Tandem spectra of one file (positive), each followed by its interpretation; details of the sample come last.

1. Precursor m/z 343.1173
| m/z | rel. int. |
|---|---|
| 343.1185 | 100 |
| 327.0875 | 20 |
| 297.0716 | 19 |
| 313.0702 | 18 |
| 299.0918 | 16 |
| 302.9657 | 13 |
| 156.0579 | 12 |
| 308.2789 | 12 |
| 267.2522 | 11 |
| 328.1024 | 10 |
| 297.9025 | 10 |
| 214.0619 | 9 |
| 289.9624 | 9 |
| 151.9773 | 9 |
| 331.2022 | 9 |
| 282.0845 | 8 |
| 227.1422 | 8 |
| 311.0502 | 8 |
Ion C19H19O6+, likely [M+H]+ of C19H18O6; structure open. Elutes at 5.3 min.

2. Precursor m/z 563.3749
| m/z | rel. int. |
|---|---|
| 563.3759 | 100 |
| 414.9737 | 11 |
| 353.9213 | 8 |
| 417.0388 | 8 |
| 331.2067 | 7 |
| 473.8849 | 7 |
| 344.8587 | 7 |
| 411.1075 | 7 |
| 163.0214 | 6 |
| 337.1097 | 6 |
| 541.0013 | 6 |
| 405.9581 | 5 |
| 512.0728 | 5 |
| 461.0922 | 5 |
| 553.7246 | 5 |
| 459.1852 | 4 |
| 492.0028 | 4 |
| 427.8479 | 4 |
Best ion formula, uncertain: C27H56NaO10+. Another ion of the same compound would help confirm this. Elutes at 5.4 min.

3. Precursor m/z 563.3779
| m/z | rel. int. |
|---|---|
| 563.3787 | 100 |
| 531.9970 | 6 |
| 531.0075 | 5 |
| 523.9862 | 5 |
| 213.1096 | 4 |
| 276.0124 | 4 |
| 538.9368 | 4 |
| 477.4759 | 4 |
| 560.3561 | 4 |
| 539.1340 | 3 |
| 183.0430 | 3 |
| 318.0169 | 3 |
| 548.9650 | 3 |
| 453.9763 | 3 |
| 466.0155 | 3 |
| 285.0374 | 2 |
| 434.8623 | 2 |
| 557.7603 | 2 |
Best ion formula, uncertain: C27H56NaO10+. Another ion of the same compound would help confirm this. Elutes at 5.4 min.

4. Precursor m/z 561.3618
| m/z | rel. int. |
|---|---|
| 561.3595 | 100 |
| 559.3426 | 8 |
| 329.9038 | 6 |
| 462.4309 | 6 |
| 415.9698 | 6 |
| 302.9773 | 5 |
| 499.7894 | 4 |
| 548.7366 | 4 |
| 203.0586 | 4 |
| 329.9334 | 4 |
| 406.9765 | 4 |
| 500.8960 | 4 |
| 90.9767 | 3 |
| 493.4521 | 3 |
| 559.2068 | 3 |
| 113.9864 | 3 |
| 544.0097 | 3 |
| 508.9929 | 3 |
Best ion formula, uncertain: C27H54NaO10+. Another ion of the same compound would help confirm this. Elutes at 5.5 min.

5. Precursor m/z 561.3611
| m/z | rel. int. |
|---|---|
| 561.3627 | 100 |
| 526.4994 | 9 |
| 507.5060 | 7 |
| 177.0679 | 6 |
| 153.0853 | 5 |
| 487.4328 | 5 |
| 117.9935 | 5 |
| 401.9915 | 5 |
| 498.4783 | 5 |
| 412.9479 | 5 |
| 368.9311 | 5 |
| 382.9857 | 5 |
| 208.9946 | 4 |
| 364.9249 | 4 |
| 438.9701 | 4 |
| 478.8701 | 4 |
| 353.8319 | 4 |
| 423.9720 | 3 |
Best ion formula, uncertain: C27H54NaO10+. Another ion of the same compound would help confirm this. Elutes at 5.6 min.

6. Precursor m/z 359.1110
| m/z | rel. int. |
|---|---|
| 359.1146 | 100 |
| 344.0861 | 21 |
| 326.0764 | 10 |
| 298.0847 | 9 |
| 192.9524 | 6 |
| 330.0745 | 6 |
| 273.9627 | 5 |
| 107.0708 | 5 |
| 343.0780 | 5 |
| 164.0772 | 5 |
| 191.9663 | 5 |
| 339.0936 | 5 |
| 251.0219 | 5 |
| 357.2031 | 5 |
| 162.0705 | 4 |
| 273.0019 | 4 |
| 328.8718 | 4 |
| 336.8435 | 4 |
Ion formula C19H19O7+; adduct and structure open. This scan alone may not settle the call. Elutes at 5.6 min.

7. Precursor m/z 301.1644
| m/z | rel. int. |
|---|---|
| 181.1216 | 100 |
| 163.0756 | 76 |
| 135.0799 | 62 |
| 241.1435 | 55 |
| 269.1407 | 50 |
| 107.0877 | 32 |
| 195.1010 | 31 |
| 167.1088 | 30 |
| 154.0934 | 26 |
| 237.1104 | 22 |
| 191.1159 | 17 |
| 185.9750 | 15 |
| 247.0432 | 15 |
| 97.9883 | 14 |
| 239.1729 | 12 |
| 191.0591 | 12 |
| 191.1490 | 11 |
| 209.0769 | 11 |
Ion C15H25O6+, likely [M+H]+ of C15H24O6; structure open. This scan alone may not settle the call. Estimated probability 0.91. Elutes at 5.7 min.
Fragment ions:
- 135.0799 = C9H11O+
- 163.0756 = C10H11O2+
- 181.1216 = C11H17O2+
- 195.1010 = C11H15O3+
- 237.1104 = C13H17O4+
- 241.1435 = C13H21O4+

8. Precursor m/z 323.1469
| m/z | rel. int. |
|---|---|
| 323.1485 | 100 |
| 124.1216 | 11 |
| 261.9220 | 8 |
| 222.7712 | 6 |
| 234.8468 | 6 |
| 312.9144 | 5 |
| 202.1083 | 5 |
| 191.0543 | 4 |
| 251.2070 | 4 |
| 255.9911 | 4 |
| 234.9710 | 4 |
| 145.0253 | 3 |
Ion formula C15H24NaO6+; adduct and structure open. Another ion of the same compound would help confirm this. Elutes at 5.8 min.

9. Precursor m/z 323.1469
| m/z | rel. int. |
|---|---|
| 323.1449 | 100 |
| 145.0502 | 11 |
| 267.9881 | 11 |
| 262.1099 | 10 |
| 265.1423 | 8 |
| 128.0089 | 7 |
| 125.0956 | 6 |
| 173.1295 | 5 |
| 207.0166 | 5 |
Best ion formula, uncertain: C15H24NaO6+. Another ion of the same compound would help confirm this. Estimated probability 0.69. Elutes at 6.0 min.
Fragment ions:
- 125.0956 = C8H13O+
- 145.0502 = C6H9O4+
- 323.1449 = C15H24NaO6+ precursor

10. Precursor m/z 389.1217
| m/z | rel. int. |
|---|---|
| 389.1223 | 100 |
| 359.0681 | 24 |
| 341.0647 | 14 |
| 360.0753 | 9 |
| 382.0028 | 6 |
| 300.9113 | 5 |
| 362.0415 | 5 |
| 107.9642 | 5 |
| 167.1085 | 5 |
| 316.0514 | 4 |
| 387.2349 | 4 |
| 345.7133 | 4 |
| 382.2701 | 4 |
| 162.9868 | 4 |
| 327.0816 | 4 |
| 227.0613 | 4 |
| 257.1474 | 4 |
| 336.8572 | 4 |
Ion formula C20H21O8+; adduct and structure open. This scan alone may not settle the call. Elutes at 6.0 min.

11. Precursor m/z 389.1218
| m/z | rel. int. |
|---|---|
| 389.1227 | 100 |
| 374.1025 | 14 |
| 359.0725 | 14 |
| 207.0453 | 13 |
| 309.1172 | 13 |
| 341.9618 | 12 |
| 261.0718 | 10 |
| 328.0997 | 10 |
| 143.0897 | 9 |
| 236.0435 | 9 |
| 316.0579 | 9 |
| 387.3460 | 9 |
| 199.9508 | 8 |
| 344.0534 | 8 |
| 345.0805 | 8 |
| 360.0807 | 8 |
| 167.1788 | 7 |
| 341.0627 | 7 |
Ion formula C20H21O8+; adduct and structure open. This scan alone may not settle the call. Elutes at 6.1 min.

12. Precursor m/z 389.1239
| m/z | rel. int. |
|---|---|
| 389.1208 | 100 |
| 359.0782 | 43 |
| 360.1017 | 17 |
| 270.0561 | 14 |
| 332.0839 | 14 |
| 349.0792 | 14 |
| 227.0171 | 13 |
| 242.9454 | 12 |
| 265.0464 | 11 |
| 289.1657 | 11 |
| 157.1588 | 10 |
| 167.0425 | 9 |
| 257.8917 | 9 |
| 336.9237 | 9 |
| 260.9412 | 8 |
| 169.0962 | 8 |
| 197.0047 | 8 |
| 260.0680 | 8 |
Ion formula C20H21O8+; adduct and structure open. This scan alone may not settle the call. Elutes at 6.1 min.

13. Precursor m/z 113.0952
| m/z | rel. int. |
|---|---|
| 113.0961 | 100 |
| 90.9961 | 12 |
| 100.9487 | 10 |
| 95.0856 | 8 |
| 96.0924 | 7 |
Best ion formula, uncertain: C7H13O+. Elutes at 6.1 min.

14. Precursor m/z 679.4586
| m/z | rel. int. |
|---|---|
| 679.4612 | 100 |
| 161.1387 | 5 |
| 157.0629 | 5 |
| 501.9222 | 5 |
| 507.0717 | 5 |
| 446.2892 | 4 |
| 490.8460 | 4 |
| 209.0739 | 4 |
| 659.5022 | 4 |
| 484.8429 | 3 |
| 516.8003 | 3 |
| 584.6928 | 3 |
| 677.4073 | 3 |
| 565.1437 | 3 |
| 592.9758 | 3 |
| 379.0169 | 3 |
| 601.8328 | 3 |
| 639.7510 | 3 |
Ion formula C33H68NaO12+; adduct and structure open. Another ion of the same compound would help confirm this. Elutes at 6.3 min.

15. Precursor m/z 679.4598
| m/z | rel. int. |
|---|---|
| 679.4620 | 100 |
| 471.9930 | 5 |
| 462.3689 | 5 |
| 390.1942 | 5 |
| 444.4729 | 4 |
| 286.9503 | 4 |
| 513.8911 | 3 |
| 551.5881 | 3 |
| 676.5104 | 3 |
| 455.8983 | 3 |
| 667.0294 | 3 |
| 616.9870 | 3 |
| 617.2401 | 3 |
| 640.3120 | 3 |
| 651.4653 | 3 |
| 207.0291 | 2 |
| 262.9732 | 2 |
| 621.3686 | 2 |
Best ion formula, uncertain: C33H68NaO12+. Another ion of the same compound would help confirm this. Elutes at 6.3 min.

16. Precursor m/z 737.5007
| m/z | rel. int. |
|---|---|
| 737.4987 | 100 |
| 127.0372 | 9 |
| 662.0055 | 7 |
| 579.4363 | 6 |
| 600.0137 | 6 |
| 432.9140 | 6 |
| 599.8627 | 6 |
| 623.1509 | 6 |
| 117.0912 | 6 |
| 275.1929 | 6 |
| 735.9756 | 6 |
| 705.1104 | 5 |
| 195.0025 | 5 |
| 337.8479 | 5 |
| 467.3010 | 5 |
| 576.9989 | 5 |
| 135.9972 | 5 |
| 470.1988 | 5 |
Best ion formula, uncertain: C36H74NaO13+. Another ion of the same compound would help confirm this. Elutes at 6.8 min.

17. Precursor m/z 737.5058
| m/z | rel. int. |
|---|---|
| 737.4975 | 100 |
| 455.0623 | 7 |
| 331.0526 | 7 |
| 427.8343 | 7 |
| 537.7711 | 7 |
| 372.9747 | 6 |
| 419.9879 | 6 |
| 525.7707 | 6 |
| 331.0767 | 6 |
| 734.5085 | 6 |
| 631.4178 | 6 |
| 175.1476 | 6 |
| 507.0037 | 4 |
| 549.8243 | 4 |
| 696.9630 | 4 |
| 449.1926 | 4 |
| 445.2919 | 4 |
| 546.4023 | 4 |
Best ion formula, uncertain: C36H74NaO13+. Another ion of the same compound would help confirm this. Elutes at 6.8 min.

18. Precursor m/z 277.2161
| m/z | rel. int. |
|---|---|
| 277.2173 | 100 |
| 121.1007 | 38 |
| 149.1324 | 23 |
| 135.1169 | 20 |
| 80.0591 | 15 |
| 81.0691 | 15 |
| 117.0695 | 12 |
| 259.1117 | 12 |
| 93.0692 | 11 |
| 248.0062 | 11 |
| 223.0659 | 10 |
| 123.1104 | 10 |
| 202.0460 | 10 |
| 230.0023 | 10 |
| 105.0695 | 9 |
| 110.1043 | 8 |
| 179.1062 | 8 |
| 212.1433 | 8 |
Ion formula C18H29O2+; adduct and structure open. Elutes at 6.8 min.

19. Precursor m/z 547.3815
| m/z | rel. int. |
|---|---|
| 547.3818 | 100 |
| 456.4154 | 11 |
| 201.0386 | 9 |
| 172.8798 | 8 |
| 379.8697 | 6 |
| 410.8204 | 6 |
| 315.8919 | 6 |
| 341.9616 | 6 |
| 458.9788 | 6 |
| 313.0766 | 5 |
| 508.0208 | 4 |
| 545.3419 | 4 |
Best ion formula, uncertain: C27H56NaO9+. Another ion of the same compound would help confirm this. Elutes at 7.1 min.

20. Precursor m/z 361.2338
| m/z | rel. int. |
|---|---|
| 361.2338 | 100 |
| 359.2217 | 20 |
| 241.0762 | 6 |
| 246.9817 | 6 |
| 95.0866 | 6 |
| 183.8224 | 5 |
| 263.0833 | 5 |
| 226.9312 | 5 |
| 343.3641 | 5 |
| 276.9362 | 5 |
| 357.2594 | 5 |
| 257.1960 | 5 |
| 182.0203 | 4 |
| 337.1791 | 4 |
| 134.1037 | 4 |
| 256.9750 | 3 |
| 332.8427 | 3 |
Best ion formula, uncertain: C20H34NaO4+. This scan alone may not settle the call. Elutes at 7.2 min.

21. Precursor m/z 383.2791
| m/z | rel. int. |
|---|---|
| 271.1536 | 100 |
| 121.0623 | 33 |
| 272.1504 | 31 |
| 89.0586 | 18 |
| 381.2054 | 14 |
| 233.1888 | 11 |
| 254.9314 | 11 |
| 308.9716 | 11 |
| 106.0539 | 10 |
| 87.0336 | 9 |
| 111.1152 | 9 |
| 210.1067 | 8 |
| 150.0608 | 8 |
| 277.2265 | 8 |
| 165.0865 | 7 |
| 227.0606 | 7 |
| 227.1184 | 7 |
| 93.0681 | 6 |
Ion C22H39O5+, likely [M+H]+ of C22H38O5; structure open. Estimated probability 0.81. Elutes at 7.5 min.
Fragment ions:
- 111.1152 = C8H15+
- 233.1888 = C16H25O+
- 271.1536 = C14H23O5+

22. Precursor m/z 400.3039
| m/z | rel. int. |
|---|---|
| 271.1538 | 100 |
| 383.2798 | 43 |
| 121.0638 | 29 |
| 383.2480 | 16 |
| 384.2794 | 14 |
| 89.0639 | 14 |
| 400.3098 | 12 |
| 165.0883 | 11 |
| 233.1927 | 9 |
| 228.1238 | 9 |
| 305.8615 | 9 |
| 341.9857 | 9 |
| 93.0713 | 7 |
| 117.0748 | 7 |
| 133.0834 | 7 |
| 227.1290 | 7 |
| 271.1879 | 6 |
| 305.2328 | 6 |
Tentatively Triton X-45(n=4), CC(C)(C)CC(C)(C)c1ccc(OCCOCCOCCOCCO)cc1 (C22H38O5, [M+NH4]+). Likely class: Benzene and substituted derivatives. This scan alone may not settle the call. Estimated probability 0.65. Elutes at 7.5 min.
Possible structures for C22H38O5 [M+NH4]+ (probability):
- Triton X-45(n=4), CC(C)(C)CC(C)(C)c1ccc(OCCOCCOCCOCCO)cc1: 0.65
- other: 0.35
Fragment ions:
- 121.0638 = C8H9O+
- 227.1290 = C12H19O4+
- 228.1238 = C11H18NO4+
- 271.1538 = C14H23O5+
- 271.1879 = C15H27O4+
- 305.2328 = C16H33O5+
- 383.2798 = C22H39O5+

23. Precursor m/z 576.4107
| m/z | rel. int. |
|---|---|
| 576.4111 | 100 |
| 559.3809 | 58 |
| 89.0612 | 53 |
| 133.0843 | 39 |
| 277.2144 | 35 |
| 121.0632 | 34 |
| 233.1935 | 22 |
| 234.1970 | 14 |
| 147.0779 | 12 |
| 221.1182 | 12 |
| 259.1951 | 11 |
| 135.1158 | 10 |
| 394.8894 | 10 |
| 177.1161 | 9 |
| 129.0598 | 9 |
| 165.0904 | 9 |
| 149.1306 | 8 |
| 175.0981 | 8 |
[M+NH4]+ of C30H54O9, probably Anapoe-X-114, CC(C)(C)CC(C)(C)c1ccc(OCCOCCOCCOCCOCCOCCOCCOCCO)cc1. Likely class: Benzene and substituted derivatives. This scan alone may not settle the call. Estimated probability 0.70. Elutes at 7.6 min.
Possible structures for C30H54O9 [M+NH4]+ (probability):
- Anapoe-X-114, CC(C)(C)CC(C)(C)c1ccc(OCCOCCOCCOCCOCCOCCOCCOCCO)cc1: 0.70
- CCCCCCCCc1ccc(OCCOCCOCCOCCOCCOCCOCCOCCO)cc1: 0.03
- other: 0.27
Fragment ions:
- 121.0632 = C8H9O+
- 133.0843 = C6H13O3+ (*CCOCCOCCO)
- 135.1158 = C10H15+
- 165.0904 = C10H13O2+
- 221.1182 = C13H17O3+
- 277.2144 = C18H29O2+ (*CCOCCOc1ccc(C(C)(C)CC(C)(C)C)cc1)
- 559.3809 = C30H55O9+
- 576.4111 = C30H58NO9+ precursor

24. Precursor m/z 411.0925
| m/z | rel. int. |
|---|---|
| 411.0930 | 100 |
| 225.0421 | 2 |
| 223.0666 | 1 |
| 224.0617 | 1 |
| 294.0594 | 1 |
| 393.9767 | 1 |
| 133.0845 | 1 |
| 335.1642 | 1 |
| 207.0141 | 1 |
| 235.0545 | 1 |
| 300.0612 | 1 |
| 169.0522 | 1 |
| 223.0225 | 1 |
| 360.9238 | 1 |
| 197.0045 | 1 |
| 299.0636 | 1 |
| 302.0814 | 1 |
Best ion formula, uncertain: C22H16N2NaO5+. This scan alone may not settle the call. Estimated probability 0.67. Elutes at 8.0 min.
Fragment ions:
- 300.0612 = C17H11NNaO3+
- 302.0814 = C19H12NO3+
- 411.0930 = C22H16N2NaO5+ precursor

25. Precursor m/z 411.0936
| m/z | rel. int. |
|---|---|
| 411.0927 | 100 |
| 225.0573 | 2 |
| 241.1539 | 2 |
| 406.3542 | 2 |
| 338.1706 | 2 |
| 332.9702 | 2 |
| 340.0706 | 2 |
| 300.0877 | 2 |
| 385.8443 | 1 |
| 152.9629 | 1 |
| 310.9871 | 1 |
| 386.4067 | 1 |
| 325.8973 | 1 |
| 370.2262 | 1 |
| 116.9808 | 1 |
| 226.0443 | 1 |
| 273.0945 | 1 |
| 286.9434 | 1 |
Best ion formula, uncertain: C22H16N2NaO5+. This scan alone may not settle the call. Elutes at 8.0 min.

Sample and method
Species: Citrus sinensis
Instrument: maXis 4G
Study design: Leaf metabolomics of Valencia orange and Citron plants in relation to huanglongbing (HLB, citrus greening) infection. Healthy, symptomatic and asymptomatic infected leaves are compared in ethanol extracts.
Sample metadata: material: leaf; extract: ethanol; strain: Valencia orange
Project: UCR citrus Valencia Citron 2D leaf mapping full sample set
